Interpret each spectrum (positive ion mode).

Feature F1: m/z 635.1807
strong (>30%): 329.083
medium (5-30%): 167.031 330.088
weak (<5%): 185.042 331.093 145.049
Best ion formula, uncertain: C24H36NaO18+. (p = 0.66). Retention time: 0.5 min.
Peak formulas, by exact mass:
- 329.083 C12H18NaO9+
- 185.042 C6H10NaO5+
- 167.031 C6H8NaO4+

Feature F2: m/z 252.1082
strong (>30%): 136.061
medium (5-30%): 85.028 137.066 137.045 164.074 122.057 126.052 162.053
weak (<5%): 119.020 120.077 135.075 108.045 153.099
[M+H]+ of C10H13N5O3; best candidate, uncertain: Deoxyadenosine, Nc1ncnc2c1ncn2C1CC(O)C(CO)O1. (p = 0.57). Retention time: 0.5 min.
Ranked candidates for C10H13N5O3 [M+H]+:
- Deoxyadenosine, Nc1ncnc2c1ncn2C1CC(O)C(CO)O1 (0.57)
- 5'-deoxyadenosine, CC1OC(n2cnc3c(N)ncnc32)C(O)C1O (0.04)
- cordycepin, Nc1ncnc2c1ncn2C1OC(CO)CC1O (0.04)
- something else (0.35)
Peak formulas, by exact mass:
- 137.045 C5H5N4O+ (C5H9NO2 lost)
- 136.061 C5H6N5+ (C5H8O3 lost)
- 120.077 C3H10N3O2+ (C7H4N2O lost)
- 85.028 C4H5O2+ (C6H9N5O lost)

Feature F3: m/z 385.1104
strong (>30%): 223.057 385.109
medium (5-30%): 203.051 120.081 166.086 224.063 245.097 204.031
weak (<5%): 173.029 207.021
Neutral losses: C6H10O5 to 223.057. Fragments with one fitting formula: 120.081 C8H10N+. Retention time: 0.7 min.

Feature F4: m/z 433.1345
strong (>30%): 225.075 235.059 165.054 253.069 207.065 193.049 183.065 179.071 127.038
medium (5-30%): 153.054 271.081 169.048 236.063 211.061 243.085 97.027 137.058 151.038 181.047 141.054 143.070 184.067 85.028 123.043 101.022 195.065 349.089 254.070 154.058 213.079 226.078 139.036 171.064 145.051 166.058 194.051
Best ion formula, uncertain: C18H25O12+. (p = 0.69). Retention time: 0.9 min.
Peak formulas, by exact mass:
- 349.089 C17H17O8+ (CH8O4 lost)
- 271.081 C12H15O7+ (C6H10O5 lost)
- 253.069 C12H13O6+ (C6H12O6 lost)
- 243.085 C11H15O6+ (C7H10O6 lost)
- 235.059 C12H11O5+ (C6H14O7 lost)
- 225.075 C11H13O5+
- 207.065 C11H11O4+
- 195.065 C10H11O4+
- 193.049 C10H9O4+
- 183.065 C9H11O4+
- 171.064 C8H11O4+
- 169.048 C8H9O4+
- 165.054 C9H9O3+
- 153.054 C8H9O3+
- 151.038 C8H7O3+
- 143.070 C7H11O3+
- 141.054 C7H9O3+
- 137.058 C8H9O2+
- 127.038 C6H7O3+
- 123.043 C7H7O2+
- 101.022 C4H5O3+
- 97.027 C5H5O2+
- 85.028 C4H5O2+

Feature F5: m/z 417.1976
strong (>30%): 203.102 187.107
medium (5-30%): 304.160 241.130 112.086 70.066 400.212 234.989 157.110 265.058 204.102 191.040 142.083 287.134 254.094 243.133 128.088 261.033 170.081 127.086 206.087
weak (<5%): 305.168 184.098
Ranked ion formulas (unconfirmed): C17H29N4O8+ (score 0.11, explains 76%). Fragments with one fitting formula: 170.081 C8H12NO3+, 127.086 C6H11N2O+, 112.086 C5H10N3+, 70.066 C4H8N+. Retention time: 1.0 min.

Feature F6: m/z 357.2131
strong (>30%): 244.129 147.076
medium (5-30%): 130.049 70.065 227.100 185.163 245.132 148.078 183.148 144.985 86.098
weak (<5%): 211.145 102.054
Tentatively Ile-Pro-Gln, CCC(C)C(N)C(=O)N1CCCC1C(=O)NC(CCC(N)=O)C(=O)O or a related isomer (C16H28N4O5, [M+H]+). (p = 0.53). Retention time: 1.6 min.
Ranked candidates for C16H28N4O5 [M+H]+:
- Ile-Pro-Gln, CCC(C)C(N)C(=O)N1CCCC1C(=O)NC(CCC(N)=O)C(=O)O (0.38)
- Leu-Pro-Gln, CC(C)CC(N)C(=O)N1CCCC1C(=O)NC(CCC(N)=O)C(=O)O (0.20)
- something else (0.42)
Peak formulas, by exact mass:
- 244.129 C10H18N3O4+ (C6H11NO lost)
- 185.163 C10H21N2O+ (C6H8N2O4 lost)
- 183.148 C10H19N2O+ (C6H10N2O4 lost)
- 147.076 C5H11N2O3+
- 130.049 C5H8NO3+
- 102.054 C4H8NO2+
- 70.065 C4H8N+

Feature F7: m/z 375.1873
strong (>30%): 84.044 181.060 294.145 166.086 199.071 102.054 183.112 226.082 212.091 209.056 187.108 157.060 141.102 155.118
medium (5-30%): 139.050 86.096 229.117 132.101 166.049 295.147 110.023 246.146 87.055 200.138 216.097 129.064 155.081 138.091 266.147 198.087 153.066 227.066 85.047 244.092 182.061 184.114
Tentatively Glu-Asn-Leu, CC(C)CC(NC(=O)C(CC(N)=O)NC(=O)C(N)CCC(=O)O)C(=O)O or a related isomer (C15H26N4O7, [M+H]+). (p = 0.51). Retention time: 1.8 min.
Ranked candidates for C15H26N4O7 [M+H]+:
- Glu-Asn-Leu, CC(C)CC(NC(=O)C(CC(N)=O)NC(=O)C(N)CCC(=O)O)C(=O)O (0.21)
- Glu-Asn-Ile, CCC(C)C(NC(=O)C(CC(N)=O)NC(=O)C(N)CCC(=O)O)C(=O)O (0.07)
- something else (0.72)
Peak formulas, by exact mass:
- 294.145 C14H20N3O4+ (CH7NO3 lost)
- 244.092 C9H14N3O5+ (C6H13NO2 lost)
- 229.117 C10H17N2O4+ (C5H10N2O3 lost)
- 227.066 C9H11N2O5+ (C6H16N2O2 lost)
- 226.082 C9H12N3O4+ (C6H15NO3 lost)
- 216.097 C8H14N3O4+ (C7H13NO3 lost)
- 212.091 C10H14NO4+ (C5H13N3O3 lost)
- 200.138 C9H18N3O2+ (C6H9NO5 lost)
- 199.071 C8H11N2O4+ (C7H16N2O3 lost)
- 198.087 C8H12N3O3+ (C7H15NO4 lost)
- 187.108 C8H15N2O3+ (C7H12N2O4 lost)
- 183.112 C9H15N2O2+ (C6H12N2O5 lost)
- 181.060 C8H9N2O3+ (C7H18N2O4 lost)
- 166.086 C9H12NO2+
- 166.049 C8H8NO3+
- 157.060 C6H9N2O3+
- 155.118 C8H15N2O+
- 155.081 C7H11N2O2+
- 153.066 C7H9N2O2+
- 141.102 C7H13N2O+
- 139.050 C6H7N2O2+
- 138.091 C8H12NO+
- 132.101 C6H14NO2+
- 129.064 C5H9N2O2+
- 110.023 C5H4NO2+
- 102.054 C4H8NO2+
- 87.055 C3H7N2O+
- 86.096 C5H12N+
- 84.044 C4H6NO+

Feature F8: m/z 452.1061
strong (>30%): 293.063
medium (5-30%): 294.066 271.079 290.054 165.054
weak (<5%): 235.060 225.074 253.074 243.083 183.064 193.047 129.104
Not annotated. Retention time: 2.1 min.

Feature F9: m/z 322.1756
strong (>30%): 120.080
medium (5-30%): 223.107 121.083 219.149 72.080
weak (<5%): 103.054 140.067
[M+H]+ of C16H23N3O4; probably Val-Phe-Gly, CC(C)C(N)C(=O)NC(Cc1ccccc1)C(=O)NCC(=O)O or a near isomer. (p = 0.72). Retention time: 2.9 min.
Ranked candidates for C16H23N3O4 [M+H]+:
- Val-Phe-Gly, CC(C)C(N)C(=O)NC(Cc1ccccc1)C(=O)NCC(=O)O (0.72)
- something else (0.28)
Peak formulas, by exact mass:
- 223.107 C11H15N2O3+ (C5H9NO lost)
- 219.149 C13H19N2O+ (C3H5NO3 lost)
- 120.080 C8H10N+
- 72.080 C4H10N+

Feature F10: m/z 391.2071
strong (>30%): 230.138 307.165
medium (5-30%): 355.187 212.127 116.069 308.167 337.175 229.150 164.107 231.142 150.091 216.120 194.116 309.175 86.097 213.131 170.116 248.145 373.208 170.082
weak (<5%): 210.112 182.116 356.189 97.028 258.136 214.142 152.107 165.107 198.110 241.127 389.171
Ion C17H31N2O8+, likely [M+H]+ of C17H30N2O8; structure open. This scan alone may not settle the call. (p = 0.90). Retention time: 3.0 min.
Ranked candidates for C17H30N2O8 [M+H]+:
- CC(C)CC(NCC(=O)C(O)C(O)C(O)CO)C(=O)N1CCCC1C(=O)O (in silico) (0.10)
- CCC(C)C(NCC(=O)C(O)C(O)C(O)CO)C(=O)N1CCCC1C(=O)O (in silico) (0.03)
- something else (0.87)
Peak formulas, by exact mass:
- 337.175 C17H25N2O5+ (3 H2O lost)
- 307.165 C16H23N2O4+ (CH8O4 lost)
- 230.138 C11H20NO4+ (C6H11NO4 lost)
- 214.142 C11H20NO3+ (C6H11NO5 lost)
- 212.127 C11H18NO3+ (C6H13NO5 lost)
- 210.112 C11H16NO3+ (C6H15NO5 lost)
- 194.116 C11H16NO2+ (C6H15NO6 lost)
- 182.116 C10H16NO2+
- 170.116 C9H16NO2+
- 152.107 C9H14NO+
- 150.091 C9H12NO+
- 116.069 C5H10NO2+
- 97.028 C5H5O2+
- 86.097 C5H12N+

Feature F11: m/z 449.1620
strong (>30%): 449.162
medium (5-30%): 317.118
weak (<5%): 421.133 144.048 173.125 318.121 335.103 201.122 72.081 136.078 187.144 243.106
Neutral losses: C5H8O4 to 317.118. Fragments with one fitting formula: 72.081 C4H10N+. Retention time: 3.1 min.

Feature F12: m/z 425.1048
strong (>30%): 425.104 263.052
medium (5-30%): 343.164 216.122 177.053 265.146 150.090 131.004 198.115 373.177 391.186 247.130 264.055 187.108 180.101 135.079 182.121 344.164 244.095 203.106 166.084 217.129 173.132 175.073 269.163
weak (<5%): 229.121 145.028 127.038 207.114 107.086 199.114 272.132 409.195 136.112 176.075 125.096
Best ion formula, uncertain: C17H22NaO11+. This scan alone may not settle the call. Retention time: 3.2 min.

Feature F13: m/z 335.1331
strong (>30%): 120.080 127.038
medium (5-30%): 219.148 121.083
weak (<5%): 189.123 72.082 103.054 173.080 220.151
Fragments with one fitting formula: 127.038 C6H7O3+, 120.080 C8H10N+. Retention time: 3.2 min.

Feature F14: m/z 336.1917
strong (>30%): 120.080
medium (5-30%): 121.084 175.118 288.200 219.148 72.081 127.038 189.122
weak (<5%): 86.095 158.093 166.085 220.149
Tentatively Phe-Ala-Val, CC(NC(=O)C(N)Cc1ccccc1)C(=O)NC(C(=O)O)C(C)C or a related isomer (C17H25N3O4, [M+H]+). Likely class: Carboxylic acids and derivatives. (p = 0.50). Retention time: 3.2 min.
Ranked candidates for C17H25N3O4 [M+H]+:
- Phe-Ala-Val, CC(NC(=O)C(N)Cc1ccccc1)C(=O)NC(C(=O)O)C(C)C (0.30)
- Phe-Val-Ala, CC(NC(=O)C(NC(=O)C(N)Cc1ccccc1)C(C)C)C(=O)O (0.14)
- Phe-Gly-Ile, CCC(C)C(NC(=O)CNC(=O)C(N)Cc1ccccc1)C(=O)O (0.03)
- something else (0.53)
Peak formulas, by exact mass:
- 219.148 C13H19N2O+ (C4H7NO3 lost)
- 127.038 C6H7O3+
- 120.080 C8H10N+
- 86.095 C5H12N+
- 72.081 C4H10N+

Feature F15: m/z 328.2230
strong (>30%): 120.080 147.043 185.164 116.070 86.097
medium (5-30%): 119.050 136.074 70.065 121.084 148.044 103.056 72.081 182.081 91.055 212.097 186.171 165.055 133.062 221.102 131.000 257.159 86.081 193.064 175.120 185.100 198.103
Tentatively Leu-Val-Pro, CC(C)CC(N)C(=O)NC(C(=O)N1CCCC1C(=O)O)C(C)C or a related isomer (C16H29N3O4, [M+H]+). Likely class: Carboxylic acids and derivatives. (p = 0.52). Retention time: 3.3 min.
Ranked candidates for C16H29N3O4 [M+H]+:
- Val-Ile-Pro, CCC(C)C(NC(=O)C(N)C(C)C)C(=O)N1CCCC1C(=O)O (0.15)
- Val-Leu-Pro, CC(C)CC(NC(=O)C(N)C(C)C)C(=O)N1CCCC1C(=O)O (0.14)
- Leu-Val-Pro, CC(C)CC(N)C(=O)NC(C(=O)N1CCCC1C(=O)O)C(C)C (0.08)
- Ile-Val-Pro, CCC(C)C(N)C(=O)NC(C(=O)N1CCCC1C(=O)O)C(C)C (0.05)
- something else (0.58)
Peak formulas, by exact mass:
- 185.164 C10H21N2O+ (C6H9NO3 lost)
- 182.081 C9H12NO3+ (C7H18N2O lost)
- 147.043 C9H7O2+ (C7H23N3O2 lost)
- 136.074 C8H10NO+ (C8H20N2O3 lost)
- 120.080 C8H10N+
- 116.070 C5H10NO2+
- 86.097 C5H12N+
- 72.081 C4H10N+
- 70.065 C4H8N+

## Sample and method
Source given for the study: food metagenome
Mass spectrometer: maXis
Preparation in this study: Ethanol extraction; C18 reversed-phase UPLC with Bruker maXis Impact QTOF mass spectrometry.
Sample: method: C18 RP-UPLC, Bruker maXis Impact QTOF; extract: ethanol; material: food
Data set: ONR - Human Diet - QTOF
